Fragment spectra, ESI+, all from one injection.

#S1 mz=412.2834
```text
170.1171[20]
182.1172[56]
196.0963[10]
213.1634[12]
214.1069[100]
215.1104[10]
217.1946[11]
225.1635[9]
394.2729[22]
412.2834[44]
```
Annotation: Ion formula C26H38NO3+; adduct and structure open. Elutes at 7.6 min.
Peak assignments: 170.1171 = C9H16NO2+ | 182.1172 = C10H16NO2+ | 196.0963 = C10H14NO3+ | 213.1634 = C16H21+ | 217.1946 = C16H25+ | 225.1635 = C17H21+ | 394.2729 = C26H36NO2+ loss of H2O | 412.2834 = precursor

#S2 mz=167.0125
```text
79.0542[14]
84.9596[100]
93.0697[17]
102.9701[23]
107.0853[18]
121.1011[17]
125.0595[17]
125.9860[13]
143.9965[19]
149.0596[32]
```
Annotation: Ion formula probably C11H3O2+. May be an in-source fragment. Some main peaks are unassigned, so the spectrum may be mixed. Elutes at 7.7 min.

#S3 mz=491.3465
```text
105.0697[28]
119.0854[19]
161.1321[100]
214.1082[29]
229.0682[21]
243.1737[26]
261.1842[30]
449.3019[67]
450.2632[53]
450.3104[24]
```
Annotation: Ion formula probably C28H47N2O5+. This ion alone may not settle the call. Elutes at 7.7 min.
Peak assignments: 105.0697 = C8H9+ | 119.0854 = C9H11+ | 161.1321 = C12H17+ | 243.1737 = C17H23O+ | 261.1842 = C17H25O2+

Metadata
Organism: Alternaria
Mass spectrometer: Q Exactive
Study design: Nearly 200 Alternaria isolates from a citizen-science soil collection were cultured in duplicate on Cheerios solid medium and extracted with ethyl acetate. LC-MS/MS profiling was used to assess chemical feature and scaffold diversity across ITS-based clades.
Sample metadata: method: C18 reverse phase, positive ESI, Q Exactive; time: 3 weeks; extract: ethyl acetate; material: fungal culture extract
Study: Chemical and Genetic Fungal Diversity
